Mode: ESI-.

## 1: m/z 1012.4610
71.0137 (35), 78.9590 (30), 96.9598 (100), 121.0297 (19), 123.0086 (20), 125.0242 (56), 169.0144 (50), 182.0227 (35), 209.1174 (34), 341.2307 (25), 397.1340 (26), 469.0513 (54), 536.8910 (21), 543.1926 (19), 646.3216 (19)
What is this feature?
Fragments with one fitting formula: 125.0242 C6H5O3-, 71.0137 C3H3O2-. CE 27.5.

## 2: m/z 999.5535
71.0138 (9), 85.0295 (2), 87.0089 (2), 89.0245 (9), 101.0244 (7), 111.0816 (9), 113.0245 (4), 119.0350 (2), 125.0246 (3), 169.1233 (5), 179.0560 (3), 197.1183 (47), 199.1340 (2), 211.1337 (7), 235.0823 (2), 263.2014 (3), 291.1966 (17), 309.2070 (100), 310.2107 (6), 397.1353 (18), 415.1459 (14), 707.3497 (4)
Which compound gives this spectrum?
Fragments with one fitting formula: 111.0816 C7H11O-, 101.0244 C4H5O3-, 89.0245 C3H5O3-, 71.0138 C3H3O2-. CE 27.5.

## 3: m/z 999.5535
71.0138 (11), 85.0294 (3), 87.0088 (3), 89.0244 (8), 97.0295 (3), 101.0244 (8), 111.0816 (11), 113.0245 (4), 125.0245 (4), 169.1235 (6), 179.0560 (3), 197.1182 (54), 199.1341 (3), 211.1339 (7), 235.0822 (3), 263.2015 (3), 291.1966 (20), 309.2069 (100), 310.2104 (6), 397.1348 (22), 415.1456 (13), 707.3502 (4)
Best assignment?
Fragments with one fitting formula: 169.1235 C10H17O2-, 111.0816 C7H11O-, 101.0244 C4H5O3-, 89.0244 C3H5O3-, 71.0138 C3H3O2-. CE 27.5.

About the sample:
Source given for the study: Toxicodendron succedaneum
Mass spectrometer: Q Exactive
Dataset: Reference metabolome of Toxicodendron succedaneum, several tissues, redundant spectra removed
